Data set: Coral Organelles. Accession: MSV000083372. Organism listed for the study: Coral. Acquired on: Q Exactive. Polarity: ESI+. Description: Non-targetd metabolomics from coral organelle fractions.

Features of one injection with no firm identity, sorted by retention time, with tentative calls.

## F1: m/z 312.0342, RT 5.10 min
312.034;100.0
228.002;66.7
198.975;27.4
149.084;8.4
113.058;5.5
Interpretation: Ion C12H15BrN3O2+, likely [M+H]+ of C12H14BrN3O2; structure open.
Peak assignments: 149.084 C9H11NO+• | 198.975 C8H8BrO+ | 228.002 C9H11BrNO+ (C3H4N2O lost) | 312.034 precursor

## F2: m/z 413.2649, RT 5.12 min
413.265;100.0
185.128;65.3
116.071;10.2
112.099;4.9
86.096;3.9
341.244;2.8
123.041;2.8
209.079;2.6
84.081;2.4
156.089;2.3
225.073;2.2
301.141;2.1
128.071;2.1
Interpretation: Candidate ion formulas, none certain: C21H37N2O6+ (65% of fragment height). Top candidate: [M+H]+ of C21H36N2O6. Under C21H37N2O6+: peaks explained: 341.244 C18H33N2O4+, 185.128 C9H17N2O2+, 116.071 C5H10NO2+, 86.096 C5H12N+. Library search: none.

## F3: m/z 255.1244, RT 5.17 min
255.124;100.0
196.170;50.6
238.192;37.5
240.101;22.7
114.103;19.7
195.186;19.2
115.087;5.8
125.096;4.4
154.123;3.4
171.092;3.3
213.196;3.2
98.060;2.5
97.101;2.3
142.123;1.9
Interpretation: By mass alone: 171.092 C11H11N2+, 154.123 C9H16NO+, 125.096 C8H13O+, 115.087 C5H11N2O+, 114.103 C5H12N3+. No confident formula. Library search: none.

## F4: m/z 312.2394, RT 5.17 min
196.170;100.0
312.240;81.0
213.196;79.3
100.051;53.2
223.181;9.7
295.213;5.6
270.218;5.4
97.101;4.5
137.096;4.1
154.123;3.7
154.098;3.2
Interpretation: Candidate ion formulas, none certain: C15H30N5O2+ (95% of fragment height). Top candidate: [M+H]+ of C15H29N5O2. Under C15H30N5O2+: main product ions: 295.213 C15H27N4O2+, 270.218 C14H28N3O2+, 223.181 C13H23N2O+, 213.196 C12H25N2O+, 196.170 C12H22NO+, 137.096 C9H13O+, 100.051 C3H6N3O+, 97.101 C7H13+. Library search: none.

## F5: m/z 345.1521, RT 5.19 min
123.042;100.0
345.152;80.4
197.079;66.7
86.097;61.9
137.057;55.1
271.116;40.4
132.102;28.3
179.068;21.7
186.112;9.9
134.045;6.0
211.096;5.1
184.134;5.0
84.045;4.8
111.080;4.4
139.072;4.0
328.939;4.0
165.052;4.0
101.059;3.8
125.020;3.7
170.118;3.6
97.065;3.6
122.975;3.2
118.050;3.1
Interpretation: By mass alone: 132.102 C6H14NO2+, 86.097 C5H12N+. Often a marker: 86.097 (leucine or isoleucine immonium); isomers are possible. No confident formula. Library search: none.

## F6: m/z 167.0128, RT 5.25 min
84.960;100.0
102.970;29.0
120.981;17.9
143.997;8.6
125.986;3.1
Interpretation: Reads as inorganic or metal-containing ion.

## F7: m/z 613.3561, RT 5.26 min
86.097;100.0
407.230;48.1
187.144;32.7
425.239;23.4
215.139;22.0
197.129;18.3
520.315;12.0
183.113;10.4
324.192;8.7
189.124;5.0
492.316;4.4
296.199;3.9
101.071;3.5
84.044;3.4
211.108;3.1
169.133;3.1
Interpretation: By mass alone: 86.097 C5H12N+. Often a marker: 86.097 (leucine or isoleucine immonium); isomers are possible. No confident formula. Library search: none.

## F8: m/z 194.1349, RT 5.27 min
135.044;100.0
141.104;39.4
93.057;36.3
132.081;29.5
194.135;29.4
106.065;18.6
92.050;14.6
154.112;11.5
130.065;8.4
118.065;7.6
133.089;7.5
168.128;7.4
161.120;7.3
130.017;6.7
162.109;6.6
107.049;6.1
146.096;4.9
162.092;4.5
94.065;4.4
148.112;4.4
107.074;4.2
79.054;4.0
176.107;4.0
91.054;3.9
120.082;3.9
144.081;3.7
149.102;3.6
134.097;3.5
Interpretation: No confident formula. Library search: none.

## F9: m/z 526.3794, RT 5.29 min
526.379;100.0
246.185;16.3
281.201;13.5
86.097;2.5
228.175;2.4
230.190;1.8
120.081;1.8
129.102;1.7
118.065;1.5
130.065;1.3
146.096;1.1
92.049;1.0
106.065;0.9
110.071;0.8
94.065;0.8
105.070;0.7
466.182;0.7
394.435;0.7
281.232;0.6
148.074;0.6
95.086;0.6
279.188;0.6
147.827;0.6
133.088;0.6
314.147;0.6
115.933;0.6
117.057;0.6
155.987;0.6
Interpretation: By mass alone: 146.096 C10H12N+, 130.065 C9H8N+, 129.102 C6H13N2O+, 120.081 C8H10N+, 118.065 C8H8N+, 110.071 C5H8N3+, 106.065 C7H8N+, 92.049 C6H6N+, 86.097 C5H12N+. Often a marker: 86.097 (leucine or isoleucine immonium); isomers are possible. Candidate ion formulas, none certain: C35H48N3O+ (85% of fragment height). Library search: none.

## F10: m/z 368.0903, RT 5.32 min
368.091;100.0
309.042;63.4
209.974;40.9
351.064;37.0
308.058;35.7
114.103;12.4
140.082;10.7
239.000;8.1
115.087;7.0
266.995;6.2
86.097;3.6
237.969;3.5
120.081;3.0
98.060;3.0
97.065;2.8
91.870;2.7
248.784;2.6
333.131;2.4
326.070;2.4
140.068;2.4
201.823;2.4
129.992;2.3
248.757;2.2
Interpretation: Losses from the precursor: NH3 to 351.064. By mass alone: 140.082 C6H10N3O+, 115.087 C5H11N2O+, 114.103 C5H12N3+, 86.097 C5H12N+. Candidate ion formulas, none certain: C18H15ClN5O2+ (87% of fragment height); C15H18N3O6S+ (77% of fragment height). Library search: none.

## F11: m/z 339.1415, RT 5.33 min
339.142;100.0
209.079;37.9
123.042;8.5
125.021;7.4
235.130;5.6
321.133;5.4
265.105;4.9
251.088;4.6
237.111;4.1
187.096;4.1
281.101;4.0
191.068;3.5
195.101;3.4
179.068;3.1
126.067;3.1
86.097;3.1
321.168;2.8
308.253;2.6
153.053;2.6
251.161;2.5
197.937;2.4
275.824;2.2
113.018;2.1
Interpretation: Ion C15H24NaO7+, likely [M+Na]+ of C15H24O7; structure open.
Peak assignments: 123.042 C5H8NaO2+ | 125.021 C4H6NaO3+ | 153.053 C6H10NaO3+ | 179.068 C8H12NaO3+ | 187.096 C9H15O4+ | 191.068 C9H12NaO3+ | 209.079 C9H14NaO4+ | 235.130 C12H20NaO3+ | 237.111 C11H18NaO4+ | 265.105 C12H18NaO5+ (C3H6O2 lost) | 339.142 precursor

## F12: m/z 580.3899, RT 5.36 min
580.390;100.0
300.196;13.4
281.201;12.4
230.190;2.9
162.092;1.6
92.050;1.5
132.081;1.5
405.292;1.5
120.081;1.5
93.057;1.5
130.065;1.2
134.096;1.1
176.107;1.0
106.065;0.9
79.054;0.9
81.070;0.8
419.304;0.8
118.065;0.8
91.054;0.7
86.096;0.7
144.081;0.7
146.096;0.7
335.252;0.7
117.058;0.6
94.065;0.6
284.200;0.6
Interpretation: By mass alone: 146.096 C10H12N+, 144.081 C10H10N+, 132.081 C9H10N+, 130.065 C9H8N+, 120.081 C8H10N+, 118.065 C8H8N+, 106.065 C7H8N+, 92.050 C6H6N+, 91.054 C7H7+, 86.096 C5H12N+, 81.070 C6H9+, 79.054 C6H7+. No confident formula. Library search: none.

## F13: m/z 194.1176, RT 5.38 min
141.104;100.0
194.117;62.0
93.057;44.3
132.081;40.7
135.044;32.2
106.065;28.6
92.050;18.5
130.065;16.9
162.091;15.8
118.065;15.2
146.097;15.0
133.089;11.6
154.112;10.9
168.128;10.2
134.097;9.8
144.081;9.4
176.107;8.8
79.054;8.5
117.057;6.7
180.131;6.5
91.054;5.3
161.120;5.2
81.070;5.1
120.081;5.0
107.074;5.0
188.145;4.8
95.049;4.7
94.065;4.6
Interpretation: Composition C11H16NO2+; not identified further.
Peak assignments: 79.054 C6H7+ | 81.070 C6H9+ | 91.054 C7H7+ | 92.050 C6H6N+ | 93.057 C6H7N+• | 94.065 C6H8N+ | 95.049 C6H7O+ (C5H9NO lost) | 106.065 C7H8N+ (C4H8O2 lost) | 118.065 C8H8N+ (C3H8O2 lost) | 120.081 C8H10N+ (C3H6O2 lost) | 130.065 C9H8N+ (C2H8O2 lost) | 132.081 C9H10N+ (C2H6O2 lost) | 133.089 C9H11N+• | 134.097 C9H12N+ (C2H4O2 lost) | 135.044 C8H7O2+ (C3H9N lost) | 144.081 C10H10N+ (CH6O2 lost) | 146.097 C10H12N+ (CH4O2 lost) | 162.091 C10H12NO+ (CH4O lost) | 176.107 C11H14NO+ (H2O lost) | 194.117 precursor

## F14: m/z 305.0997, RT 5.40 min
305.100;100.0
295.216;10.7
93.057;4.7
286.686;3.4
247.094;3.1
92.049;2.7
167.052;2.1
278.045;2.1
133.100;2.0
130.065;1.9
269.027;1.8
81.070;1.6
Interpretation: By mass alone: 130.065 C9H8N+, 92.049 C6H6N+, 81.070 C6H9+. Often a marker: 130.065 (indole methylene); isomers are possible. No confident formula. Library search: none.

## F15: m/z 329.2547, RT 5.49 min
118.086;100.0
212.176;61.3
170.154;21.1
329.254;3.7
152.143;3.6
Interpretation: Candidate ion formulas, none certain: C16H33N4O3+ (92% of fragment height). Top candidate: [M+H]+ of C16H32N4O3. Under C16H33N4O3+: main product ions: 212.176 C11H22N3O+, 170.154 C10H20NO+, 118.086 C5H12NO2+. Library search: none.

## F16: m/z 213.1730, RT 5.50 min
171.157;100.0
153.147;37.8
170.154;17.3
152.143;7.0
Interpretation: By mass alone: 170.154 C10H20NO+, 152.143 C10H18N+. No confident formula. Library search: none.

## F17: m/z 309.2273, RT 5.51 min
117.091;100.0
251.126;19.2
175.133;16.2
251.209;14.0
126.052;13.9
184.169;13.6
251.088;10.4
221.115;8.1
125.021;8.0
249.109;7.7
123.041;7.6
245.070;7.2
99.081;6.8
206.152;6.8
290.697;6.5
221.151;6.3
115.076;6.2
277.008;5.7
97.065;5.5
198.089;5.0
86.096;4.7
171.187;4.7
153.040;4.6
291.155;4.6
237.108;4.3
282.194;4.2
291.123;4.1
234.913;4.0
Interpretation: Ion C15H33O6+, likely [M+H]+ of C15H32O6; structure open. A better scan would help confirm this.
Peak assignments: 97.065 C6H9O+ | 99.081 C6H11O+ | 115.076 C6H11O2+ | 117.091 C6H13O2+ | 153.040 C4H9O6+ | 175.133 C9H19O3+
Candidates for C15H32O6 [M+H]+, with the chance of each: PPG (5), CC(O)COC(C)COC(C)COC(C)COC(C)CO, p=24% | OCCCOCCCOCCCOCCCOCCCO, p=5% | CC(O)COCC(C)OC(C)COCC(C)OC(C)CO, p=5% | COC(C)COCC(C)OCCOC(C)COCC(C)O, p=3% | none of these, p=63%

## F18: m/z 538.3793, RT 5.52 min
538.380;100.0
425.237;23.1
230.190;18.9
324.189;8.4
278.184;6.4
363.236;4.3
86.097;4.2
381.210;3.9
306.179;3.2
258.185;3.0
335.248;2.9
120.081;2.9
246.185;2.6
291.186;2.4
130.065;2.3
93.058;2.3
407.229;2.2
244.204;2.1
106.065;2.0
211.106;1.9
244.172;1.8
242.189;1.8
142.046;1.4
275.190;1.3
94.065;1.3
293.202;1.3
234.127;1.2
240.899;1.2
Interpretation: By mass alone: 130.065 C9H8N+, 120.081 C8H10N+, 106.065 C7H8N+, 94.065 C6H8N+, 86.097 C5H12N+. Often a marker: 86.097 (leucine or isoleucine immonium); isomers are possible. No confident formula. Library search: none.

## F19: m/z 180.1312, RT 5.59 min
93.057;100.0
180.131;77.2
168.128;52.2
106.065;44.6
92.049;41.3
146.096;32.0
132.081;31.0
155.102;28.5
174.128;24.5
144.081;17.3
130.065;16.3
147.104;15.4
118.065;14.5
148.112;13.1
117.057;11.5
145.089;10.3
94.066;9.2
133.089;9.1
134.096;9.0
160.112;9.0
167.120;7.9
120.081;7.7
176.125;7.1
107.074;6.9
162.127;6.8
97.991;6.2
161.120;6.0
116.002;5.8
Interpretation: No confident formula. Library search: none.
